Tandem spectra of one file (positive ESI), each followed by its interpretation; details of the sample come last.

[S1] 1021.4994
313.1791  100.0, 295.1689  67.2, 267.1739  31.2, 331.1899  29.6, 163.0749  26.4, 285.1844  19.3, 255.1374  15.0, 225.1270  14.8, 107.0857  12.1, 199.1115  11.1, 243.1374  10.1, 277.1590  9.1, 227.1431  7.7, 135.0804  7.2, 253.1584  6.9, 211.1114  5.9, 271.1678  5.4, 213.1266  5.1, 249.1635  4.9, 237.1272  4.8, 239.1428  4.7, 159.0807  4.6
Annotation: By mass alone: 135.0804 C9H11O+, 107.0857 C8H11+. Eluted at 4.2 min.

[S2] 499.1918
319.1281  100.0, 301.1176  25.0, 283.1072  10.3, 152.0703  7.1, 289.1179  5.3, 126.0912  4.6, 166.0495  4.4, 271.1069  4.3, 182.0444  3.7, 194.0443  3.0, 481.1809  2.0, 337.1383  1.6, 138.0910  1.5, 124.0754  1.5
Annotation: Likely formula C22H30N2O11 ([M+H]+, ion C22H31N2O11+). Eluted at 3.9 min.
Annotated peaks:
126.0912 C7H12NO+
152.0703 C8H10NO2+
166.0495 C8H8NO3+
271.1069 C15H15N2O3+
289.1179 C15H17N2O4+
301.1176 C16H17N2O4+ (loss of C6H14O7)
319.1281 C16H19N2O5+ (loss of C6H12O6)

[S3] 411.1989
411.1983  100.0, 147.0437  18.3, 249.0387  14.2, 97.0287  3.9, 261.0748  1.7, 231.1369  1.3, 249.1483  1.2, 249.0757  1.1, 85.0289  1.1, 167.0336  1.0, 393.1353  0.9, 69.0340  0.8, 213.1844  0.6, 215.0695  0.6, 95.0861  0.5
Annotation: Likely formula C19H32O8 ([M+Na]+, ion C19H32NaO8+). This scan alone may not settle the call. Eluted at 4.0 min.
Annotated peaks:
69.0340 C4H5O+
85.0289 C4H5O2+
97.0287 C5H5O2+
147.0437 C9H7O2+
167.0336 C8H7O4+
249.1483 C15H21O3+ (loss of C4H11NaO5)
411.1983 C19H32NaO8+ precursor

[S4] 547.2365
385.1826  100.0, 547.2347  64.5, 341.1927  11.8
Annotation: Tentative composition C23H40NaO13+. Eluted at 4.3 min.
Annotated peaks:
341.1927 C16H30NaO6+
385.1826 C17H30NaO8+ (loss of C6H10O5)
547.2347 C23H40NaO13+ precursor

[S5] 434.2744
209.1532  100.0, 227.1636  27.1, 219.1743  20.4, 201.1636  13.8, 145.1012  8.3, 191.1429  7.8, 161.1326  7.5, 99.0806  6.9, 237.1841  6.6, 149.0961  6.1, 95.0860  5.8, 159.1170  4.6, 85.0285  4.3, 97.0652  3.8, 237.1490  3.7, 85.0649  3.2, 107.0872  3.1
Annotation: Likely formula C21H36O8 ([M+NH4]+, ion C21H40NO8+). Eluted at 4.0 min.
Annotated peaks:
85.0285 C4H5O2+
95.0860 C7H11+
99.0806 C6H11O+
145.1012 C11H13+
149.0961 C10H13O+
159.1170 C12H15+
161.1326 C12H17+
191.1429 C13H19O+
201.1636 C15H21+
209.1532 C13H21O2+
219.1743 C15H23O+
227.1636 C13H23O3+
237.1841 C15H25O2+ (loss of C6H15NO6)

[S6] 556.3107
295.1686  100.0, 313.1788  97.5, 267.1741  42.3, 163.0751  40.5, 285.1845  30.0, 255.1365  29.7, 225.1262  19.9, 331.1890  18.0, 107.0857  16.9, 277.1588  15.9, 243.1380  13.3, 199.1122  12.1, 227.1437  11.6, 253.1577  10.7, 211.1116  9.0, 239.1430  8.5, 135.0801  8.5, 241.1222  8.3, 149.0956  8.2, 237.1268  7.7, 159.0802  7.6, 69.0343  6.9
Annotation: Likely formula C28H42O10 ([M+NH4]+, ion C28H46NO10+). Eluted at 4.2 min.
Annotated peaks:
69.0343 C4H5O+
107.0857 C8H11+
135.0801 C9H11O+
149.0956 C10H13O+
159.0802 C11H11O+
163.0751 C10H11O2+
199.1122 C14H15O+
211.1116 C15H15O+
227.1437 C16H19O+
237.1268 C17H17O+
239.1430 C17H19O+
241.1222 C16H17O2+
243.1380 C16H19O2+
253.1577 C18H21O+
267.1741 C19H23O+
277.1588 C20H21O+
285.1845 C19H25O2+
295.1686 C20H23O2+
331.1890 C20H27O4+

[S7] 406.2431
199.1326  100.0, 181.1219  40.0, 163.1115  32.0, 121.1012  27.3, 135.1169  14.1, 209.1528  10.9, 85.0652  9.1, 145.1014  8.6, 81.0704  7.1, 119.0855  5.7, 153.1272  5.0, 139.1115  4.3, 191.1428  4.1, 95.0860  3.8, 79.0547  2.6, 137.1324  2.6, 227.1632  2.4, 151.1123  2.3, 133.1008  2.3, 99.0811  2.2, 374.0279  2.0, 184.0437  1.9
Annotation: Likely formula C19H32O8 ([M+NH4]+, ion C19H36NO8+). Eluted at 4.2 min.
Annotated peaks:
81.0704 C6H9+
85.0652 C5H9O+
119.0855 C9H11+
121.1012 C9H13+
135.1169 C10H15+
139.1115 C9H15O+
145.1014 C11H13+
153.1272 C10H17O+
163.1115 C11H15O+
181.1219 C11H17O2+
191.1428 C13H19O+
199.1326 C11H19O3+
209.1528 C13H21O2+ (loss of C6H15NO6)

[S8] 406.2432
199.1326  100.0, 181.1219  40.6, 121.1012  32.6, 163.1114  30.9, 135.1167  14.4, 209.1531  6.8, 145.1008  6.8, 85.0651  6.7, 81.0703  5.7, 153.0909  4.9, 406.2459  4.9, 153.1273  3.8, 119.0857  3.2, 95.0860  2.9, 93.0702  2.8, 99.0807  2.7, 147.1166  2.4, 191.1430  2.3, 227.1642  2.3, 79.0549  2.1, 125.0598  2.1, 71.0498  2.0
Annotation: Likely formula C19H32O8 ([M+NH4]+, ion C19H36NO8+). Eluted at 4.3 min.
Annotated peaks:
81.0703 C6H9+
85.0651 C5H9O+
121.1012 C9H13+
135.1167 C10H15+
145.1008 C11H13+
153.0909 C9H13O2+
163.1114 C11H15O+
181.1219 C11H17O2+
199.1326 C11H19O3+
209.1531 C13H21O2+ (loss of C6H15NO6)
406.2459 C19H36NO8+ precursor

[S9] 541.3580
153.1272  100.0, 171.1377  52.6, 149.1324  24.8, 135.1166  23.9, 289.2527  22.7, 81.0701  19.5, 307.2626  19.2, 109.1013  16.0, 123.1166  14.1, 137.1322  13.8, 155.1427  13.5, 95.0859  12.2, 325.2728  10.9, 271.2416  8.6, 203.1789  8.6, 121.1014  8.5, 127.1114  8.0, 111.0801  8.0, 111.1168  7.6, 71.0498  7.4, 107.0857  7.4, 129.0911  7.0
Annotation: Likely formula C26H52O11 ([M+H]+, ion C26H53O11+). This scan alone may not settle the call. Eluted at 4.3 min.
Annotated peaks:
71.0498 C4H7O+
81.0701 C6H9+
95.0859 C7H11+
107.0857 C8H11+
109.1013 C8H13+
111.0801 C7H11O+
111.1168 C8H15+
121.1014 C9H13+
123.1166 C9H15+
127.1114 C8H15O+
129.0911 C7H13O2+
135.1166 C10H15+
137.1322 C10H17+
149.1324 C11H17+
153.1272 C10H17O+
155.1427 C10H19O+
171.1377 C10H19O2+
203.1789 C15H23+
271.2416 C20H31+
289.2527 C20H33O+

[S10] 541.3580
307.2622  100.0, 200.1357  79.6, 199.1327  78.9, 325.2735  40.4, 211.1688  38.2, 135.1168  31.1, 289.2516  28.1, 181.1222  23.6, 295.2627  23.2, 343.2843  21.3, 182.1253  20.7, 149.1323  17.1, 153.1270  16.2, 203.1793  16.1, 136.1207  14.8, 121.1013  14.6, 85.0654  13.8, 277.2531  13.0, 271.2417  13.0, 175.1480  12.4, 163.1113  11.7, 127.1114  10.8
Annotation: Likely formula C26H52O11 ([M+H]+, ion C26H53O11+). This scan alone may not settle the call. Eluted at 4.0 min.
Annotated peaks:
85.0654 C5H9O+
121.1013 C9H13+
127.1114 C8H15O+
135.1168 C10H15+
149.1323 C11H17+
153.1270 C10H17O+
163.1113 C11H15O+
175.1480 C13H19+
181.1222 C11H17O2+
199.1327 C11H19O3+
203.1793 C15H23+
211.1688 C13H23O2+
271.2417 C20H31+
277.2531 C19H33O+
289.2516 C20H33O+
295.2627 C19H35O2+
343.2843 C20H39O4+ (loss of C6H14O7)

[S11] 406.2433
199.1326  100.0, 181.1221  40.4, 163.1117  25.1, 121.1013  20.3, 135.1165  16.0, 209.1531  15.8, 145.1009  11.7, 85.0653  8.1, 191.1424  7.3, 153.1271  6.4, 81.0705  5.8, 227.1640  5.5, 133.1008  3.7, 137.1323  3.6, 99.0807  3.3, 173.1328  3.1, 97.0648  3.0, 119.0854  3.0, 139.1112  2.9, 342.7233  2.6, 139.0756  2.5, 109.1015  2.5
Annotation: Likely formula C19H32O8 ([M+NH4]+, ion C19H36NO8+). Eluted at 4.3 min.
Annotated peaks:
81.0705 C6H9+
85.0653 C5H9O+
121.1013 C9H13+
135.1165 C10H15+
145.1009 C11H13+
153.1271 C10H17O+
163.1117 C11H15O+
181.1221 C11H17O2+
191.1424 C13H19O+
199.1326 C11H19O3+
209.1531 C13H21O2+ (loss of C6H15NO6)
227.1640 C13H23O3+ (loss of C6H13NO5)

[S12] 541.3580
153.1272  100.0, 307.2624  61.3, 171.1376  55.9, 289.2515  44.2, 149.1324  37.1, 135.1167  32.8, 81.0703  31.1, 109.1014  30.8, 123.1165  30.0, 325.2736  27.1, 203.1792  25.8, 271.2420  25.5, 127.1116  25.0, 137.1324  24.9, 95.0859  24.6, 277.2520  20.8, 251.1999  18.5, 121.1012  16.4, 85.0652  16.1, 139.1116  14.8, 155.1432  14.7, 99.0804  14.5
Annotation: Likely formula C26H52O11 ([M+H]+, ion C26H53O11+). This scan alone may not settle the call. Eluted at 4.3 min.
Annotated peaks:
81.0703 C6H9+
85.0652 C5H9O+
95.0859 C7H11+
99.0804 C6H11O+
109.1014 C8H13+
121.1012 C9H13+
123.1165 C9H15+
127.1116 C8H15O+
135.1167 C10H15+
137.1324 C10H17+
139.1116 C9H15O+
149.1324 C11H17+
153.1272 C10H17O+
155.1432 C10H19O+
171.1376 C10H19O2+
203.1792 C15H23+
251.1999 C16H27O2+
271.2420 C20H31+
277.2520 C19H33O+
289.2515 C20H33O+

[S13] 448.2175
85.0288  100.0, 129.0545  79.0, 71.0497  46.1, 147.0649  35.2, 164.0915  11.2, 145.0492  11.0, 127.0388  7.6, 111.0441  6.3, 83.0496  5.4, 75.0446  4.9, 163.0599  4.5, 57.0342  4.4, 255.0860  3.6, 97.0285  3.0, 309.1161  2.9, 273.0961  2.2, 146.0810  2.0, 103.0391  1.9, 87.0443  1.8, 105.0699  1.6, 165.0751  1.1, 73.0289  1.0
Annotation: Tentatively CC1OC(OC2C(O)C(CO)OC(OCCc3ccccc3)C2O)C(O)C(O)C1O or a related isomer (C20H30O10, [M+NH4]+). Eluted at 4.3 min.
Chance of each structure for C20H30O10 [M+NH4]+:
0.30 2-Phenylethyl D-rutinoside, CC1OC(OCC2OC(OCCc3ccccc3)C(O)C(O)C2O)C(O)C(O)C1O
0.05 CC1OC(OC2C(O)C(CO)OC(OCCc3ccccc3)C2O)C(O)C(O)C1O
0.04 CC1OC(OC2C(OCCc3ccccc3)OC(CO)C(O)C2O)C(O)C(O)C1O
0.61 not listed
Annotated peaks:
57.0342 C3H5O+
71.0497 C4H7O+
75.0446 C3H7O2+
83.0496 C5H7O+
85.0288 C4H5O2+
111.0441 C6H7O2+
127.0388 C6H7O3+
129.0545 C6H9O3+
145.0492 C6H9O4+
147.0649 C6H11O4+
163.0599 C6H11O5+
164.0915 C6H14NO4+

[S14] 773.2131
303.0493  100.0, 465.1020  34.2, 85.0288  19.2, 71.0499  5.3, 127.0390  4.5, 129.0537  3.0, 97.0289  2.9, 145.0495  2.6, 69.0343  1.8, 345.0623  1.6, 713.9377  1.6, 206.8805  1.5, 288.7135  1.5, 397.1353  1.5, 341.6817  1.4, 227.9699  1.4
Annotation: Likely formula C33H40O21 ([M+H]+, ion C33H41O21+). Eluted at 4.0 min.
Chance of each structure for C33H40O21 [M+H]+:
0.08 CC1OC(OC2C(Oc3c(-c4ccc(O)c(O)c4)oc4cc(OC5OC(CO)C(O)C(O)C5O)cc(O)c4c3=O)OC(CO)C(O)C2O)C(O)C(O)C1O
0.04 CC1OC(OCC2OC(Oc3c(-c4ccc(O)cc4)oc4cc(O)c(OC5OC(CO)C(O)C(O)C5O)c(O)c4c3=O)C(O)C(O)C2O)C(O)C(O)C1O
0.03 CC1OC(OCC2OC(Oc3cc(O)c4c(=O)c(OC5OC(CO)C(O)C(O)C5O)c(-c5ccc(O)c(O)c5)oc4c3)C(O)C(O)C2O)C(O)C(O)C1O
0.85 not listed
Annotated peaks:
71.0499 C4H7O+
85.0288 C4H5O2+
127.0390 C6H7O3+
303.0493 C15H11O7+
465.1020 C21H21O12+

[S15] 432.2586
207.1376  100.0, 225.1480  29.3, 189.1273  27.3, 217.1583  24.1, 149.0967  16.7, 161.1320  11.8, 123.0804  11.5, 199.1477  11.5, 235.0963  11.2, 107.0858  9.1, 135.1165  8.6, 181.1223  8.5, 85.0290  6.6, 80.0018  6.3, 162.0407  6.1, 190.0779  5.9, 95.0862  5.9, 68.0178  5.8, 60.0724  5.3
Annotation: Likely formula C21H34O8 ([M+NH4]+, ion C21H38NO8+). This scan alone may not settle the call. Eluted at 4.0 min.
Annotated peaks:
85.0290 C4H5O2+
95.0862 C7H11+
107.0858 C8H11+
123.0804 C8H11O+
135.1165 C10H15+
149.0967 C10H13O+
161.1320 C12H17+
181.1223 C11H17O2+
189.1273 C13H17O+
199.1477 C15H19+
207.1376 C13H19O2+
217.1583 C15H21O+
225.1480 C13H21O3+
235.0963 C13H15O4+ (loss of C8H23NO4)

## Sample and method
Organism: Euphorbia jansenvillensis
Acquired on: Orbitrap Fusion
Sample: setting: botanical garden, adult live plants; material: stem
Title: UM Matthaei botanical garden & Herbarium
